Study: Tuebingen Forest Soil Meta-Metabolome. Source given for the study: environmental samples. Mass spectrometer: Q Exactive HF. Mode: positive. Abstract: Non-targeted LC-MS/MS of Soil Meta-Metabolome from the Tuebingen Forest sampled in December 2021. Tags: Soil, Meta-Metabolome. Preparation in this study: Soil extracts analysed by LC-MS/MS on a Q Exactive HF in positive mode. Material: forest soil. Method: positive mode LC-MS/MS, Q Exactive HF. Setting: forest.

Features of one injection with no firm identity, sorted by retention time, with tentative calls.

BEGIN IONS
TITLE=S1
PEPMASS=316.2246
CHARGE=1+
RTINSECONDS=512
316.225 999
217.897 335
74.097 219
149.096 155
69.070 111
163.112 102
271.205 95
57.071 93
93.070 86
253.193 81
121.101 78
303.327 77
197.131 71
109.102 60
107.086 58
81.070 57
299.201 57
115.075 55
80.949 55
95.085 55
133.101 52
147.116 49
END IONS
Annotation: Ion formula C18H31NNaO2+; adduct and structure open. Another ion of the same compound would help confirm this. Estimated probability 0.97.
Assigned peaks: 316.225 = precursor; 163.112 = C11H15O+; 149.096 = C10H13O+; 147.116 = C11H15+; 133.101 = C10H13+; 121.101 = C9H13+; 115.075 = C6H11O2+; 109.102 = C8H13+; 107.086 = C8H11+; 95.085 = C7H11+; 93.070 = C7H9+; 81.070 = C6H9+; 74.097 = C4H12N+; 69.070 = C5H9+; 57.071 = C4H9+

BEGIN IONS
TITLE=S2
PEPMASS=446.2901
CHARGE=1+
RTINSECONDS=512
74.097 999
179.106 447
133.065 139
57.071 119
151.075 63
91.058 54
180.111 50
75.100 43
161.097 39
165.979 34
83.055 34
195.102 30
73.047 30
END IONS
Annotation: Ion formula C26H40NO5+; adduct and structure open. This scan alone may not settle the call. Estimated probability 0.96.
Assigned peaks: 179.106 = C11H15O2+; 151.075 = C9H11O2+; 133.065 = C9H9O+; 74.097 = C4H12N+; 57.071 = C4H9+

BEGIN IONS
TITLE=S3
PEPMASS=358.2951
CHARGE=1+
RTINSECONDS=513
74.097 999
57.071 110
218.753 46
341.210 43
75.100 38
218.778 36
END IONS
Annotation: Best ion formula, uncertain: C20H40NO4+. Estimated probability 0.73.
Assigned peaks: 74.097 = C4H12N+; 57.071 = C4H9+

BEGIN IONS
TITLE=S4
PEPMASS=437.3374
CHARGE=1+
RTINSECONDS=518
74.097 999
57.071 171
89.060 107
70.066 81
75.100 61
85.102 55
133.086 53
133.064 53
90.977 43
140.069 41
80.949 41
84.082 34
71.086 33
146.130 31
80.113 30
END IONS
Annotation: Best ion formula, uncertain: C25H45N2O4+. Another ion of the same compound would help confirm this. Estimated probability 0.75.
Assigned peaks: 85.102 = C6H13+; 74.097 = C4H12N+; 70.066 = C4H8N+; 57.071 = C4H9+

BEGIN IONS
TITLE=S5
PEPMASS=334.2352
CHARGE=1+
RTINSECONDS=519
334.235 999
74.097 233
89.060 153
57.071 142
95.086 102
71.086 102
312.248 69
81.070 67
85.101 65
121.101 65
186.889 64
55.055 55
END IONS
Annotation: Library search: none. Formula: undetermined. Fragments with one fitting formula: 95.086 C7H11+, 89.060 C4H9O2+, 85.101 C6H13+, 81.070 C6H9+, 74.097 C4H12N+, 71.086 C5H11+, 57.071 C4H9+, 55.055 C4H7+. Often a marker: 89.060 (polyethylene glycol unit); isomers are possible.

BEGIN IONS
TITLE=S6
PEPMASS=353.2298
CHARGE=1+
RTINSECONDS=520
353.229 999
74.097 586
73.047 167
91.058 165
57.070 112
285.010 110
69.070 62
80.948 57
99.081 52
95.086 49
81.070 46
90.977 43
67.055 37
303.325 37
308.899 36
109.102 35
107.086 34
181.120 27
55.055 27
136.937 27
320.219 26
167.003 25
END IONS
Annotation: Best ion formula, uncertain: C18H34NaO5+. Another ion of the same compound would help confirm this.

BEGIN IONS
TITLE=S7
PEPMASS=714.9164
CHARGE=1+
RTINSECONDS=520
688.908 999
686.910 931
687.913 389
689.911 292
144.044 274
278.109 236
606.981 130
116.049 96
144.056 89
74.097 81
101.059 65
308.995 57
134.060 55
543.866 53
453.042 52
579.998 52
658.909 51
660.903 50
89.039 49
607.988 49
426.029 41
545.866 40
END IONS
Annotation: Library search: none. Formula: undetermined. Fragments with one fitting formula: 144.056 C8H6N3+, 116.049 C8H6N+, 74.097 C4H12N+.

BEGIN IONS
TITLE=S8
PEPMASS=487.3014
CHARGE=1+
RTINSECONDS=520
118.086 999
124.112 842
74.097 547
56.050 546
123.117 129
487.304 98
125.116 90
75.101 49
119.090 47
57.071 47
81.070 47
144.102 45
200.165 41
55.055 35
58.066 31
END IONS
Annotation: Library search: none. Ranked ion formulas (unconfirmed): C24H43N2O8+ 0.56. Under C24H43N2O8+: assigned ions: 200.165 C11H22NO2+, 144.102 C7H14NO2+, 124.112 C8H14N+, 123.117 C9H15+, 118.086 C5H12NO2+, 81.070 C6H9+, 74.097 C4H12N+, 57.071 C4H9+, 56.050 C3H6N+.

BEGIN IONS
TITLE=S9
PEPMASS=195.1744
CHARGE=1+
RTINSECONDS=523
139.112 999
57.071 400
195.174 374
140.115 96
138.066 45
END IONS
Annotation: C13H23O+; most likely C13H22O as [M+H]+. No structure assigned. Estimated probability 0.89.
Assigned peaks: 195.174 = precursor; 139.112 = C9H15O+; 57.071 = C4H9+

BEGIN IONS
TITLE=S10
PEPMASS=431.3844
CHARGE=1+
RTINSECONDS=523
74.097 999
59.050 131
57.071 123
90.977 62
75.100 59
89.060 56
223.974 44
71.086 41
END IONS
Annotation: Best ion formula, uncertain: C24H51N2O4+. Estimated probability 0.68.
Assigned peaks: 74.097 = C4H12N+; 71.086 = C5H11+; 59.050 = C3H7O+; 57.071 = C4H9+

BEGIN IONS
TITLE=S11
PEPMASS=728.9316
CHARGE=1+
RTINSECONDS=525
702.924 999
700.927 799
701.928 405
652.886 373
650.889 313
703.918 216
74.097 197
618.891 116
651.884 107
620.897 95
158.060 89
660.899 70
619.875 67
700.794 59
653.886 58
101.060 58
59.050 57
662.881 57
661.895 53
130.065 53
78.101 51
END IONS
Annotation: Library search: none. Formula: undetermined. Precursor loses C6H6 to 650.889. Fragments with one fitting formula: 101.060 C5H9O2+, 74.097 C4H12N+, 59.050 C3H7O+.

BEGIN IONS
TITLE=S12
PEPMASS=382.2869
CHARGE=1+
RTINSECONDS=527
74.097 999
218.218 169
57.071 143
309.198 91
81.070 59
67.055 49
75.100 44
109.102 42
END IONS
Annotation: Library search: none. Ranked ion formulas (unconfirmed): C22H41NO2P+ 0.17. Fragments with one fitting formula: 81.070 C6H9+, 74.097 C4H12N+.

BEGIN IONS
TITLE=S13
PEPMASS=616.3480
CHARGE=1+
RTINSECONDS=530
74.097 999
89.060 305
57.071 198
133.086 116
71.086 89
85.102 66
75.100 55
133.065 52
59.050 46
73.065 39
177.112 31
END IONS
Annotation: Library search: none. Ranked ion formulas (unconfirmed): C34H50NO9+ 0.79. Under C34H50NO9+: fragment formulas: 133.065 C9H9O+, 85.102 C6H13+, 71.086 C5H11+, 59.050 C3H7O+, 57.071 C4H9+.

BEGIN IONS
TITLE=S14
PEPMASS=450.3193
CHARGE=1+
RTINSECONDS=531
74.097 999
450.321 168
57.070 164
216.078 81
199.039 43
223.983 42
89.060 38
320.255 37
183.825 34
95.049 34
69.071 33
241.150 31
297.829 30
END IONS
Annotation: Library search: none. Formula: undetermined. Fragments with one fitting formula: 74.097 C4H12N+, 57.070 C4H9+.

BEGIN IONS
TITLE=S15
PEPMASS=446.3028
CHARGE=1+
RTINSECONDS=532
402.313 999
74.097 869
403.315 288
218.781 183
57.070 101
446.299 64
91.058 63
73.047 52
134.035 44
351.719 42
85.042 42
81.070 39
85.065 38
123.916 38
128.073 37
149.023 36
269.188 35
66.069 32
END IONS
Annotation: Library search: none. Formula: undetermined. Fragments with one fitting formula: 74.097 C4H12N+, 57.070 C4H9+.

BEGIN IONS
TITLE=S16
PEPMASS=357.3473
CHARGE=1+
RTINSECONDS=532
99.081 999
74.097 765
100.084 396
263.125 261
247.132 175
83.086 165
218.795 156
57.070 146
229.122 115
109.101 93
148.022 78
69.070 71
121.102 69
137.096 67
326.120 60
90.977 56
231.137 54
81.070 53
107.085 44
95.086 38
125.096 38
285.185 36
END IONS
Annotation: Best ion formula, uncertain: C21H45N2O2+. Another ion of the same compound would help confirm this. Estimated probability 0.77.
Assigned peaks: 137.096 = C9H13O+; 121.102 = C9H13+; 109.101 = C8H13+; 107.085 = C8H11+; 99.081 = C6H11O+; 83.086 = C6H11+; 81.070 = C6H9+; 74.097 = C4H12N+; 69.070 = C5H9+; 57.070 = C4H9+

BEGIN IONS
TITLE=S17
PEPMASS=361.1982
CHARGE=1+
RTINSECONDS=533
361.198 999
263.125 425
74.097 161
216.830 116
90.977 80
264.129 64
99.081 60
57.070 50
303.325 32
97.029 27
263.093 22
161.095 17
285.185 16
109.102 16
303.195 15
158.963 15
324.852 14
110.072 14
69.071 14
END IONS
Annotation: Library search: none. Formula: undetermined. Fragments with one fitting formula: 99.081 C6H11O+, 97.029 C5H5O2+, 74.097 C4H12N+, 57.070 C4H9+.

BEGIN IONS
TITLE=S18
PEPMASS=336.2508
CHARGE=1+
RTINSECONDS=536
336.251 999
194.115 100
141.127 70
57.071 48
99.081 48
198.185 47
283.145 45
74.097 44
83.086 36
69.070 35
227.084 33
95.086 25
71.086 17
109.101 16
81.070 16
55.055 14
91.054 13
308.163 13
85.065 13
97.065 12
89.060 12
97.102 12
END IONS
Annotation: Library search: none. Formula: undetermined. Fragments with one fitting formula: 141.127 C9H17O+, 109.101 C8H13+, 99.081 C6H11O+, 97.102 C7H13+, 97.065 C6H9O+, 95.086 C7H11+, 91.054 C7H7+, 89.060 C4H9O2+, 85.065 C5H9O+, 83.086 C6H11+, 81.070 C6H9+, 74.097 C4H12N+, 71.086 C5H11+, 69.070 C5H9+, 55.055 C4H7+.

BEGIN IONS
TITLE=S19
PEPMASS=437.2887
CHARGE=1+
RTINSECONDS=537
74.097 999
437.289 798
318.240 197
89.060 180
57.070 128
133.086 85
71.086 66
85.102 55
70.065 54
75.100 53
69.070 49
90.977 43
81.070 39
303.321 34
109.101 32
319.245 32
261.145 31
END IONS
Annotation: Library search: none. Formula: undetermined. Fragments with one fitting formula: 89.060 C4H9O2+, 85.102 C6H13+, 74.097 C4H12N+, 71.086 C5H11+, 70.065 C4H8N+, 57.070 C4H9+. Often a marker: 89.060 (polyethylene glycol unit); isomers are possible.

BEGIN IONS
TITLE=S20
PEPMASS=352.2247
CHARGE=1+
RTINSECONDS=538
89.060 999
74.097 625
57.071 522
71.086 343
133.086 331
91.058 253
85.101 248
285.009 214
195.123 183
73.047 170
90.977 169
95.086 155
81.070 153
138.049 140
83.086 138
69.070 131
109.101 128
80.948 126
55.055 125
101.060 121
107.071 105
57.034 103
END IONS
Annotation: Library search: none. Formula: undetermined. Fragments with one fitting formula: 133.086 C6H13O3+, 109.101 C8H13+, 107.071 C4H11O3+, 101.060 C5H9O2+, 95.086 C7H11+, 89.060 C4H9O2+, 85.101 C6H13+, 83.086 C6H11+, 81.070 C6H9+, 74.097 C4H12N+, 71.086 C5H11+, 69.070 C5H9+, 57.034 C3H5O+. Often a marker: 133.086 (polyethylene glycol unit), 89.060 (polyethylene glycol unit); isomers are possible.

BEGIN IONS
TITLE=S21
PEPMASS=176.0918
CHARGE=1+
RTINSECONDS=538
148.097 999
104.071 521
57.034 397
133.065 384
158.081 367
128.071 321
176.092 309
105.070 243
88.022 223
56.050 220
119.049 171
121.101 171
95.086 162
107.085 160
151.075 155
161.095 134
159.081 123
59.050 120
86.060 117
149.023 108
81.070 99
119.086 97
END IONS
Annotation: C7H14NO4+; most likely C7H13NO4 as [M+H]+. No structure assigned. Estimated probability 0.81.
Assigned peaks: 176.092 = precursor; 158.081 = C7H12NO3+; 148.097 = C6H14NO3+; 128.071 = C6H10NO2+; 104.071 = C4H10NO2+; 86.060 = C4H8NO+; 81.070 = C6H9+; 59.050 = C3H7O+; 57.034 = C3H5O+; 56.050 = C3H6N+

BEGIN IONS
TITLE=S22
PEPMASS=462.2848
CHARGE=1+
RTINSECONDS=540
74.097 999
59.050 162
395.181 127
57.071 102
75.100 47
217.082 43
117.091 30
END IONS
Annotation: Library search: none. Ranked ion formulas (unconfirmed): C26H40NO6+ 0.37. Fragments with one fitting formula: 74.097 C4H12N+.
